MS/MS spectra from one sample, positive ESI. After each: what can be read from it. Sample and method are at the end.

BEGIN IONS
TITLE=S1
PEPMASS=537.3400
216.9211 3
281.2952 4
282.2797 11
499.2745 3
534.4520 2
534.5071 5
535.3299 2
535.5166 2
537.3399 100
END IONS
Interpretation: Best ion formula, uncertain: C28H50NaO8+. This ion alone may not settle the call. Observed at 11.1 min.

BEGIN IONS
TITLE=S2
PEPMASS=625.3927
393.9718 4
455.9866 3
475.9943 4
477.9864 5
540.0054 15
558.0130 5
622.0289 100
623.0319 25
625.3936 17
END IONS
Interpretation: The ion is C32H58NaO10+. This ion alone may not settle the call. Much of the strong signal is not assigned to this ion. Observed at 10.4 min.

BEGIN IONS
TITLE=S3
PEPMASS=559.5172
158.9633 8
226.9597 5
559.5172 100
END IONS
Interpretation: Likely inorganic or metal-containing ion. This scan alone may not settle the call. (p = 0.51). Observed at 10.8 min.

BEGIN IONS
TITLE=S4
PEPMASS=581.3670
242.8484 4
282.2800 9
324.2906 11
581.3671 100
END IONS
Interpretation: Best ion formula, uncertain: C30H54NaO9+. This ion alone may not settle the call. Observed at 9.8 min.

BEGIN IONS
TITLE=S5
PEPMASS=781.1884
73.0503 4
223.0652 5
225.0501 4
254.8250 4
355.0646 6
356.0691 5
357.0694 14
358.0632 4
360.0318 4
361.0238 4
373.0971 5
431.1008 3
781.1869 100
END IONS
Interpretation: Likely siloxane background ion. This scan alone may not settle the call. (p = 0.93). Observed at 9.8 min.

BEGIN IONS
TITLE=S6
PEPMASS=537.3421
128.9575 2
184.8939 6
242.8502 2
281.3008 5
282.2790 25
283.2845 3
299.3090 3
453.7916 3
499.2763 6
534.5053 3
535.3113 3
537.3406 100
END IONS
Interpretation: Best ion formula, uncertain: C28H50NaO8+. This ion alone may not settle the call. Observed at 10.0 min.

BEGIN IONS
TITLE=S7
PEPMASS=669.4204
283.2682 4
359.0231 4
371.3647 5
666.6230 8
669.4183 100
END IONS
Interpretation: The ion is C34H62NaO11+. This ion alone may not settle the call. Observed at 10.0 min.

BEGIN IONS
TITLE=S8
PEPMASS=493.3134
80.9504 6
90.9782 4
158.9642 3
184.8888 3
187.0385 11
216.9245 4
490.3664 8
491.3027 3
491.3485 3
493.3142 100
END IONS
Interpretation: Best ion formula, uncertain: C26H46NaO7+. This ion alone may not settle the call. Observed at 10.6 min.

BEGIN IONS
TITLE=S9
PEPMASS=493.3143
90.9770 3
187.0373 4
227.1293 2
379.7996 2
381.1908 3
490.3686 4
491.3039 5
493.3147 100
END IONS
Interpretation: Best ion formula, uncertain: C26H46NaO7+. This ion alone may not settle the call. Observed at 11.1 min.

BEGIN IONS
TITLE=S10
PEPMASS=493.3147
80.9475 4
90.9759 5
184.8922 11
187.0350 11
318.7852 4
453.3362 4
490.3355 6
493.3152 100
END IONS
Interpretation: Best ion formula, uncertain: C26H46NaO7+. This ion alone may not settle the call. Observed at 10.1 min.

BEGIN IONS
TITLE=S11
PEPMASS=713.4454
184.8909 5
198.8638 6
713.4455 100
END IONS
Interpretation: Best ion formula, uncertain: C36H66NaO12+. This ion alone may not settle the call. Observed at 10.3 min.

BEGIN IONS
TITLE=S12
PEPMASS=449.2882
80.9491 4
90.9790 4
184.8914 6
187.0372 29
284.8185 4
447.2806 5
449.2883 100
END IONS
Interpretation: Likely formula C24H42O6 ([M+Na]+, ion C24H42NaO6+). This ion alone may not settle the call. (p = 0.72). Observed at 9.8 min.
Peak formulas, by exact mass: 90.9790 = C3NaO2+ | 449.2883 = C24H42NaO6+ (precursor)

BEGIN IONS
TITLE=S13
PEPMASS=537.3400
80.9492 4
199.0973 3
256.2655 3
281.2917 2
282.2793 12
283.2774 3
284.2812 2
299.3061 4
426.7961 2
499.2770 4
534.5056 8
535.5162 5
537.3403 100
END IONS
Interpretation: Best ion formula, uncertain: C28H50NaO8+. This ion alone may not settle the call. Observed at 10.5 min.

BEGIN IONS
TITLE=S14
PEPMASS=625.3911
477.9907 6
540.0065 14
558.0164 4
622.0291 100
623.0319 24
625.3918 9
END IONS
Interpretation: Best ion formula, uncertain: C32H58NaO10+. This ion alone may not settle the call. Much of the strong signal is not assigned to this ion. Observed at 10.0 min.

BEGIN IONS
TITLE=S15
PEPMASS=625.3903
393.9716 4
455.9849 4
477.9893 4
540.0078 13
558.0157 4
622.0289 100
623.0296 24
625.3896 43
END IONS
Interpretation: Best ion formula, uncertain: C32H58NaO10+. This ion alone may not settle the call. Much of the strong signal is not assigned to this ion. Observed at 11.1 min.

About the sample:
Sample origin: Homo sapiens
Acquired on: maXis
Preparation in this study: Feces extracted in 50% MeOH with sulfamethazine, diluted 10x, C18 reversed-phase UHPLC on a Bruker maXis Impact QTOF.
Extract: 50% methanol
Treatment: with buffer
Material: feces
Clinical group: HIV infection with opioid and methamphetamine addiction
Method: C18 RP-UHPLC, Bruker maXis Impact
Study: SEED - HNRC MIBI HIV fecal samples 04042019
